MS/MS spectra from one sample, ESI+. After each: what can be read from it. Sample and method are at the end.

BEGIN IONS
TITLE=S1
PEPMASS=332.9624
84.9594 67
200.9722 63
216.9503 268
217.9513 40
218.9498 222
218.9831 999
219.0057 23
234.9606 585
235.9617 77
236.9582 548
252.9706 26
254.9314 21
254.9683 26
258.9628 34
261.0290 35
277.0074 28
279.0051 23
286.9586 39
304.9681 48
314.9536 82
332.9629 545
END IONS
Likely inorganic or metal-containing ion. tR 75 s.

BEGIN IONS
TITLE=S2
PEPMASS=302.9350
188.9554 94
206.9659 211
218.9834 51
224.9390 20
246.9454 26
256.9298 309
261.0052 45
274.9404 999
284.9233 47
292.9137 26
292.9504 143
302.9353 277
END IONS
Likely inorganic or metal-containing ion. tR 77 s.

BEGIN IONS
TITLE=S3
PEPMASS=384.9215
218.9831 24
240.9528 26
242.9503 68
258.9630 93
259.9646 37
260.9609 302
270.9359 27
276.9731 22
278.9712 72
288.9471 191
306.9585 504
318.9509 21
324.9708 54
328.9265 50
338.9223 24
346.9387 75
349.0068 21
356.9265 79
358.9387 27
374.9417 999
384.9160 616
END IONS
Likely inorganic or metal-containing ion. tR 77 s.

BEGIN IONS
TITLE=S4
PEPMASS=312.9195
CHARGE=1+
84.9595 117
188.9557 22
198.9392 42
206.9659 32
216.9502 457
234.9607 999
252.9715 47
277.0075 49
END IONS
Likely inorganic or metal-containing ion. tR 79 s.

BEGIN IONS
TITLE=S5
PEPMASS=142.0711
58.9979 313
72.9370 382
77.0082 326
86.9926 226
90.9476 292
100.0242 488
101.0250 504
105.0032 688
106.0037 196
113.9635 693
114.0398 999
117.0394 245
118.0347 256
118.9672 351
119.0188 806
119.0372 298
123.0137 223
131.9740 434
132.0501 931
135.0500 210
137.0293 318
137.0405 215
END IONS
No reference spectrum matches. Formula: undetermined. Neutral losses: C2H4 to 114.0398, C3H6 to 100.0242. tR 81 s.

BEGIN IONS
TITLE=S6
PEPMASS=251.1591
70.0650 41 C4H8N+
72.0807 693 C4H10N+
84.9595 136
89.1074 57 C4H13N2+
143.1177 21
158.9279 57
162.0762 29
176.9382 58
186.9217 63
194.9441 58
198.1125 221 C10H16NO3+ (loss of 2 H2O + NH3)
204.9328 186
214.9164 130
215.1386 266 C10H19N2O3+ (loss of 2 H2O)
216.1227 286 C10H18NO4+ (loss of H2O + NH3)
222.9433 134
232.9272 999
233.1492 213 C10H21N2O4+ (loss of H2O)
234.1334 143 C10H20NO5+ (loss of NH3)
251.1596 861 C10H23N2O5+ (precursor)
END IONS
C10H23N2O5+; most likely C10H22N2O5 as [M+H]+. No structure assigned. Likely class: Organooxygen compounds. tR 81 s.

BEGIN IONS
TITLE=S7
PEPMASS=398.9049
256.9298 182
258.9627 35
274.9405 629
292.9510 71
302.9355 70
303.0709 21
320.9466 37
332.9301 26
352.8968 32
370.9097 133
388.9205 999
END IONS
Likely inorganic or metal-containing ion. tR 81 s.

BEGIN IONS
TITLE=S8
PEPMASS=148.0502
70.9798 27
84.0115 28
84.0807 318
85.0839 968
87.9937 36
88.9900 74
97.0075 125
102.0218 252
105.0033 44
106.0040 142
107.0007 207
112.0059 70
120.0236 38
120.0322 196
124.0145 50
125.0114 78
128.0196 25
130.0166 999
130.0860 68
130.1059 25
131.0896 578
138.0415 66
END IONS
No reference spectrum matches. Formula: undetermined. Neutral losses: C3H6 to 106.0040. Fragments with one fitting formula: 84.0807 C5H10N+. Commonly read as 84.0807 (lysine or pipecolate immonium), though other structures fit. tR 84 s.

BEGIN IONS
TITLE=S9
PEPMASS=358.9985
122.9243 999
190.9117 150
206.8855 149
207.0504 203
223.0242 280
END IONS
Likely inorganic or metal-containing ion. tR 86 s.

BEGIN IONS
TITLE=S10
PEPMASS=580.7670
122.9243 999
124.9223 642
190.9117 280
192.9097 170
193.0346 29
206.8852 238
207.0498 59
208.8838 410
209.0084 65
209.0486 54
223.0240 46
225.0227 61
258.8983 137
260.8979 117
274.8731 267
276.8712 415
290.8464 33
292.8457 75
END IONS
Likely inorganic or metal-containing ion. tR 86 s.

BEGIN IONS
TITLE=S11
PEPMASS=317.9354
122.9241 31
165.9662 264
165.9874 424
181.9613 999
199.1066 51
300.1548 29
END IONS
Likely inorganic or metal-containing ion. tR 90 s.

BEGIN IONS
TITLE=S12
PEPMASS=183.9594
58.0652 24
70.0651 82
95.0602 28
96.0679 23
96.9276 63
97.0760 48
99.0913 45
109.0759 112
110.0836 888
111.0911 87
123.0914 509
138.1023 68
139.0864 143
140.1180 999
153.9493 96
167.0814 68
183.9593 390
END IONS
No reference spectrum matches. Formula: undetermined. tR 90 s.

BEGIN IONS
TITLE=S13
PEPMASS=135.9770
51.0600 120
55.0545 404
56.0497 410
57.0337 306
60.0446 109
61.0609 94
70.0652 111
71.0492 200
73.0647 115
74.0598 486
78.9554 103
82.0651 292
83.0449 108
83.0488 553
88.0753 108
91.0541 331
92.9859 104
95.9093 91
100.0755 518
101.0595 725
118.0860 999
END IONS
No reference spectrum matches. Formula: undetermined. tR 90 s.

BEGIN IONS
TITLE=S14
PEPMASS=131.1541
56.0496 24
60.0558 276
69.0697 26
72.0445 50
72.0807 708 C4H10N+ (loss of C3H9N)
72.9371 23
84.0442 123
84.0807 94
85.0475 506
85.0761 80
85.0839 470
86.0314 22
86.0598 23
86.0962 999 C5H12N+ (loss of C2H7N)
88.0755 33
97.0756 29
107.9503 23
113.0705 23
114.0549 25
114.1024 264
114.1275 352 C7H16N+ (loss of NH3)
131.1543 84 C7H19N2+ (precursor)
END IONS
C7H19N2+; most likely C7H18N2 as [M+H]+. No structure assigned. Likely class: Organonitrogen compounds. tR 90 s.

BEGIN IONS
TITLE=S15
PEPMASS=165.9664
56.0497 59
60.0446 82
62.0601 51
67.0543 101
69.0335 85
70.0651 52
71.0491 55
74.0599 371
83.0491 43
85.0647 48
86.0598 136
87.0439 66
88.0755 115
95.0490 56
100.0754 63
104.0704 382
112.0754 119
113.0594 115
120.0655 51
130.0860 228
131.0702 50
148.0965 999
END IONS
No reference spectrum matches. Formula: undetermined. tR 91 s.

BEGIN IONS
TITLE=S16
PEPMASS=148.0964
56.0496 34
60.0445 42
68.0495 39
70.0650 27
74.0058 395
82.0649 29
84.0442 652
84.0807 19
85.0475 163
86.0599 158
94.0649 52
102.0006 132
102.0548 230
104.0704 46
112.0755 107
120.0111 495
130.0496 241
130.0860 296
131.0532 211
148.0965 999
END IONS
Composition C6H14NO3+; not identified further. tR 93 s.

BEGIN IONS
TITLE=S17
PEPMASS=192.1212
60.0809 27 C3H10N+
69.0335 27 C4H5O+
73.0283 18 C3H5O2+
76.0393 37 C2H6NO2+
85.0282 22 C4H5O2+
86.0599 39 C4H8NO+
87.0438 24 C4H7O2+
90.0547 28 C3H8NO2+
99.0439 48 C5H7O2+ (loss of C3H11NO2)
102.0549 29 C4H8NO2+ (loss of C4H10O2)
118.0497 45 C4H8NO3+ (loss of C4H10O)
128.0704 17 C6H10NO2+ (loss of C2H8O2)
130.0497 37 C5H8NO3+ (loss of C3H10O)
132.0652 37 C5H10NO3+ (loss of C3H8O)
143.0188 18
146.0810 123 C6H12NO3+ (loss of C2H6O)
148.0602 96 C5H10NO4+ (loss of C3H8)
156.0653 29
161.0296 18
174.0766 45
174.1121 31 C8H16NO3+ (loss of H2O)
192.1221 999 C8H18NO4+ (precursor)
END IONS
C8H18NO4+; most likely C8H17NO4 as [M+H]+. No structure assigned. tR 97 s.

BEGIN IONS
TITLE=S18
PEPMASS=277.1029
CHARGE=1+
84.0807 880 C5H10N+
96.0442 150 C5H6NO+
97.0394 394 C4H5N2O+
130.0861 853 C6H12NO2+
133.0607 160 C4H9N2O3+
139.0501 625 C6H7N2O2+
157.0604 999 C6H9N2O3+
174.9683 149
181.0603 89 C8H9N2O3+ (loss of C2H8O4)
198.9686 175
199.0712 351 C8H11N2O4+ (loss of C2H6O3)
211.0707 699 C9H11N2O4+ (loss of CH6O3)
213.1229 736
217.0811 83 C8H13N2O5+ (loss of C2H4O2)
231.0059 155
231.1340 131
234.9895 210
241.0820 172 C10H13N2O5+ (loss of 2 H2O)
259.0919 538 C10H15N2O6+ (loss of H2O)
259.1278 406
259.1649 83
277.1056 382 C10H17N2O7+ (precursor)
END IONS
Tentative composition C10H17N2O7+. tR 97 s.

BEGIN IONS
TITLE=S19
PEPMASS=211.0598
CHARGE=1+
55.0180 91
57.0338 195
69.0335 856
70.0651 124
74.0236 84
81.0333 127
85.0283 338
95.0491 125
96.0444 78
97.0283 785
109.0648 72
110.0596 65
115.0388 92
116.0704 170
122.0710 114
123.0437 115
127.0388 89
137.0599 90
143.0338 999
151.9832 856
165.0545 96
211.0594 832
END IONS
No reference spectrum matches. Formula: undetermined. Fragments with one fitting formula: 143.0338 C6H7O4+, 137.0599 C8H9O2+, 127.0388 C6H7O3+, 123.0437 C7H7O2+, 115.0388 C5H7O3+, 109.0648 C7H9O+, 97.0283 C5H5O2+, 95.0491 C6H7O+, 85.0283 C4H5O2+, 81.0333 C5H5O+, 74.0236 C2H4NO2+, 69.0335 C4H5O+, 57.0338 C3H5O+, 55.0180 C3H3O+. tR 102 s.

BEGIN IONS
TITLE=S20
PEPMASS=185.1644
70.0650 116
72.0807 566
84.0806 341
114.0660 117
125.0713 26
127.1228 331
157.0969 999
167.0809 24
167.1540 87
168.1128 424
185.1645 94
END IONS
Tentative composition C10H21N2O+. tR 106 s.

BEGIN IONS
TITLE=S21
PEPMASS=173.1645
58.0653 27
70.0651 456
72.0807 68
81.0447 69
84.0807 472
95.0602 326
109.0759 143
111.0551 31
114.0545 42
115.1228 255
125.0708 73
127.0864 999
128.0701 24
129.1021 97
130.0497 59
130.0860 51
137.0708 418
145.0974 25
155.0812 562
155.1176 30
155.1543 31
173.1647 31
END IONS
Tentative composition C9H21N2O+. tR 107 s.

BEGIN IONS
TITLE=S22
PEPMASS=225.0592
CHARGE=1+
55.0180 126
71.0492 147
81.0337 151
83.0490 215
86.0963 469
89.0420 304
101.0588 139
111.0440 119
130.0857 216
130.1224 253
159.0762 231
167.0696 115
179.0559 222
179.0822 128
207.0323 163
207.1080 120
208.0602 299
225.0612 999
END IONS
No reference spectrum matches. Formula: undetermined. Fragments with one fitting formula: 111.0440 C6H7O2+, 83.0490 C5H7O+, 81.0337 C5H5O+, 71.0492 C4H7O+, 55.0180 C3H3O+. tR 109 s.

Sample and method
Species: Homo sapiens
Extract: wet
Material: stool
Treatment: vegan diet
Method: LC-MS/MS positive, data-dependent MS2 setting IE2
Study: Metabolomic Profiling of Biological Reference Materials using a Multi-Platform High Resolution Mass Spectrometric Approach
Keywords: Metabolomics, Biofluid
Accession: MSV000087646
